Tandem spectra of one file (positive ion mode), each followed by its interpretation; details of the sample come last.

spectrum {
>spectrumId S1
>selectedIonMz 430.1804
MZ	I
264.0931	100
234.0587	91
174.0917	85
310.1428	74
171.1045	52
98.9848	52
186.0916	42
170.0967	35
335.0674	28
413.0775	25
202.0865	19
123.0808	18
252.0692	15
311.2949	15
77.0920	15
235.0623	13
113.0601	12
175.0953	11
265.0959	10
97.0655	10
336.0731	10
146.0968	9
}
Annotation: By mass alone: 146.0968 C10H12N+, 123.0808 C8H11O+, 113.0601 C6H9O2+, 97.0655 C6H9O+. Retention 1021 s.

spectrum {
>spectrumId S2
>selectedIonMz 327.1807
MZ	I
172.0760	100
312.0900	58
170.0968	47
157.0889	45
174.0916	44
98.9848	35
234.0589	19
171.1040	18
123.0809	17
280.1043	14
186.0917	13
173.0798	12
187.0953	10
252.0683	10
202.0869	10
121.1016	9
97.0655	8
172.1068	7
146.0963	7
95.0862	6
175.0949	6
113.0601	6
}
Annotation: By mass alone: 123.0809 C8H11O+, 121.1016 C9H13+, 113.0601 C6H9O2+, 97.0655 C6H9O+, 95.0862 C7H11+. Retention 1021 s.

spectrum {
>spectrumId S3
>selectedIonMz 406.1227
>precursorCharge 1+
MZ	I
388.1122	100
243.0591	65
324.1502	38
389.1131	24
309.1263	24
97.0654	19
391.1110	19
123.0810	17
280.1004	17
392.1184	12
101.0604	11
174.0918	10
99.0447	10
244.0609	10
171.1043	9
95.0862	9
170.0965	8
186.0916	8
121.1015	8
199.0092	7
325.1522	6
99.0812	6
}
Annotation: By mass alone: 123.0810 C8H11O+, 121.1015 C9H13+, 101.0604 C5H9O2+, 99.0812 C6H11O+, 99.0447 C5H7O2+, 97.0654 C6H9O+, 95.0862 C7H11+. Retention 1020 s.

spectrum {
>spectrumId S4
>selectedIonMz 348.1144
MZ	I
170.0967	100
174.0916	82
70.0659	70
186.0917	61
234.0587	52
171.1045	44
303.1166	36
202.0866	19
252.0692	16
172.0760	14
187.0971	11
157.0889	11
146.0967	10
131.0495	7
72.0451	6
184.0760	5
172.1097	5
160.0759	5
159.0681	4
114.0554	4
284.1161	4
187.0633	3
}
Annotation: By mass alone: 146.0967 C10H12N+, 72.0451 C3H6NO+, 70.0659 C4H8N+. Retention 1020 s.

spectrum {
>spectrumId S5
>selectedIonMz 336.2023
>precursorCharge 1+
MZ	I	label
68.0503	100	C4H6N+
220.9908	93
186.0918	49
172.0760	41	C11H10NO+
174.0919	33
123.0809	25	C8H11O+
97.0655	23	C6H9O+
175.0956	17
173.0798	17
171.1042	15
160.0760	14	C10H10NO+
95.0862	14	C7H11+
84.0815	13	C5H10N+
101.0603	13	C5H9O2+
170.0969	12
202.0867	11
99.0448	11	C5H7O2+
185.0350	11
59.0500	11	C3H7O+
221.9941	11
70.0659	10	C4H8N+
157.0891	10
}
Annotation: Tentative composition C15H30NO7+. This ion alone may not settle the call. Retention 1022 s.

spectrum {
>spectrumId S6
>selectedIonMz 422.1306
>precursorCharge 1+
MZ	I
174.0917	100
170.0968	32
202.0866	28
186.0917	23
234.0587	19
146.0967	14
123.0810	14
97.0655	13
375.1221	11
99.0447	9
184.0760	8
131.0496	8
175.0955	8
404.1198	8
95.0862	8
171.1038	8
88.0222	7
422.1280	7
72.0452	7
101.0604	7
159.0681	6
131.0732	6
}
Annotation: Formula candidates: C20H25ClN3O3S+ (92% of fragment height). If right, neutral C20H24ClN3O3S, [M+H]+. If C20H25ClN3O3S+: main product ions: 404.1198 C20H23ClN3O2S+, 234.0587 C12H12NO2S+, 202.0866 C12H12NO2+, 186.0917 C12H12NO+, 146.0967 C10H12N+, 131.0496 C9H7O+, 123.0810 C8H11O+, 101.0604 C5H9O2+, 99.0447 C5H7O2+, 97.0655 C6H9O+, 95.0862 C7H11+, 88.0222 C3H6NS+, 72.0452 C3H6NO+. Retention 1021 s.

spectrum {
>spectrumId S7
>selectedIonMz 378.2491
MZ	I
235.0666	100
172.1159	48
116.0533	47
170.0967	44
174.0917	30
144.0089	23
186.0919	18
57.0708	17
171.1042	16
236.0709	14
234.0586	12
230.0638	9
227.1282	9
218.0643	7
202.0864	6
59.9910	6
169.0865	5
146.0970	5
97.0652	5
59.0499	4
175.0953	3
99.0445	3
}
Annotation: Tentative composition C18H36NO7+. This ion alone may not settle the call. Retention 1021 s.

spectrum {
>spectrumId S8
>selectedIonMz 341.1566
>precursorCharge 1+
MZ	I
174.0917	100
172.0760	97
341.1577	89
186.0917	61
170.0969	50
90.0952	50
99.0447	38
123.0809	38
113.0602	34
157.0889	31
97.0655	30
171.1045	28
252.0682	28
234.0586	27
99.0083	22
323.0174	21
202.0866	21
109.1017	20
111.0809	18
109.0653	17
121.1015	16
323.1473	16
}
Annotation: Formula candidates: C12H25N2O9+ (77% of fragment height). Neutral losses: H2O to 323.1473. By mass alone: 123.0809 C8H11O+, 121.1015 C9H13+, 113.0602 C6H9O2+, 111.0809 C7H11O+, 109.1017 C8H13+, 109.0653 C7H9O+, 99.0447 C5H7O2+, 99.0083 C4H3O3+, 97.0655 C6H9O+. Retention 1020 s.

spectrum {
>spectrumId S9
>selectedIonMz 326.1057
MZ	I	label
186.0917	100	C12H12NO+
172.0759	88	C11H10NO+
170.0968	79
171.1045	69
157.0889	56	C11H11N+•
174.0918	53
326.1085	43	C15H20NO5S+ precursor
312.0901	37
123.0808	31	C8H11O+
234.0586	27	C12H12NO2S+ (C3H8O3 lost)
98.9848	27
121.1016	18	C9H13+
311.0862	15
169.0861	14	C9H13O3+
187.0953	14
202.0867	13	C12H12NO2+
97.0655	13	C6H9O+
109.0653	13	C7H9O+
99.0446	10	C5H7O2+
252.0679	9
262.0804	9
111.0810	8	C7H11O+
}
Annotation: C15H20NO5S+; most likely C15H19NO5S as [M+H]+. No structure assigned. Retention 1020 s.
Possible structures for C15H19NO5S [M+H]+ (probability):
- CN(C)c1cccc2c(S(=O)(=O)OCC(O)CO)cccc12 (in silico) (13%)
- something else (87%)

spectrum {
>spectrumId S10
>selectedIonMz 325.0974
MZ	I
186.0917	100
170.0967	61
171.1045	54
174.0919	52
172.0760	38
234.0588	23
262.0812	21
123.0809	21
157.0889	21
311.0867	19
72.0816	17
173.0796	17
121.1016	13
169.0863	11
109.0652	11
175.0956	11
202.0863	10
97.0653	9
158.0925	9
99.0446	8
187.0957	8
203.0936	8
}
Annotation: Likely calcium adduct ion: CaC15H20NO3Na+. Retention 1022 s.

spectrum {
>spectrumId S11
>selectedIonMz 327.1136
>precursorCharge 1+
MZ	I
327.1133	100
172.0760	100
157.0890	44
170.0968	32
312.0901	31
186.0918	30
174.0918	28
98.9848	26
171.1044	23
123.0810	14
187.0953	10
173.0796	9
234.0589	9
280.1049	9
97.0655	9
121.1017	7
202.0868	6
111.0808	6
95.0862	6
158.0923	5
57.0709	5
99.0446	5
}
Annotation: Formula candidates: C21H15N2O2+ (73% of fragment height). By mass alone: 123.0810 C8H11O+, 121.1017 C9H13+, 111.0808 C7H11O+, 97.0655 C6H9O+, 95.0862 C7H11+. Retention 1020 s.

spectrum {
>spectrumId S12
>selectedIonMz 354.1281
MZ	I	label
170.0968	100
174.0917	85
75.0763	61
186.0917	52	C12H12NO+
234.0587	52	C12H12NO2S+
171.1045	40
308.1271	33
202.0867	18	C12H12NO2+
252.0692	17
172.0760	14	C11H10NO+
157.0890	10	C11H11N+•
146.0967	10	C10H12N+
131.0495	7	C9H7O+
187.0962	7
72.0452	6	C3H6NO+
74.0730	5
184.0763	5	C12H10NO+
251.0854	5	C12H15N2O2S+
160.0760	5	C10H10NO+
172.1091	4
187.0631	4
159.0678	3
}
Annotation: C19H20N3O2S+; most likely C19H19N3O2S as [M+H]+. No structure assigned. Retention 1022 s.
Possible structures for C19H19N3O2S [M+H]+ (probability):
- CN(C)c1cccc2c(S(=O)(=O)NN=Cc3ccccc3)cccc12 (22%)
- something else (78%)

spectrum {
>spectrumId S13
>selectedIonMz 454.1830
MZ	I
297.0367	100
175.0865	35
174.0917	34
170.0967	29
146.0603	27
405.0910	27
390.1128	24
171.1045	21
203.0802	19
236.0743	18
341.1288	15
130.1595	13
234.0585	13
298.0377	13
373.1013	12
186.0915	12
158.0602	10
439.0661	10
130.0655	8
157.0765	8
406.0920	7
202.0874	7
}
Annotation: By mass alone: 157.0765 C10H9N2+, 130.1595 C8H20N+, 130.0655 C9H8N+. Retention 1021 s.

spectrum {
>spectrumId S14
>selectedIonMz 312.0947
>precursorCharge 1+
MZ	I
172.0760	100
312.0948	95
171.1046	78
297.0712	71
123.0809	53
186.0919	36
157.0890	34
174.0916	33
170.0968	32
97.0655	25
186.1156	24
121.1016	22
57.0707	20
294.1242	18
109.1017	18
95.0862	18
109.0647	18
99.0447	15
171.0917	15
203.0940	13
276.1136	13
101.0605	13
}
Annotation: By mass alone: 123.0809 C8H11O+, 121.1016 C9H13+, 109.1017 C8H13+, 101.0605 C5H9O2+, 99.0447 C5H7O2+, 97.0655 C6H9O+, 95.0862 C7H11+, 57.0707 C4H9+. Retention 1021 s.

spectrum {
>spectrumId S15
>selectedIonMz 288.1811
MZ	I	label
97.0655	100	C6H9O+
149.1328	95	C11H17+
109.1017	89	C8H13+
88.0223	73
142.1593	66
115.0758	65	C6H11O2+
111.0810	62	C7H11O+
95.0862	60	C7H11+
99.0446	60	C5H7O2+
113.0602	56	C6H9O2+
253.1802	55
217.1591	53
235.1696	53
123.0810	51	C8H11O+
169.0863	51	C9H13O3+
121.1017	49	C9H13+
101.0604	47	C5H9O2+
119.9942	45
189.1645	43
99.0810	42	C6H11O+
179.1071	41	C11H15O2+
271.1545	38	C14H23O5+ (NH3 lost)
}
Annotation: Tentative composition C14H26NO5+. Retention 1020 s.

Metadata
Source given for the study: environmental samples
Material: fracking fluid
Method: amino acid targeted analysis
Dataset: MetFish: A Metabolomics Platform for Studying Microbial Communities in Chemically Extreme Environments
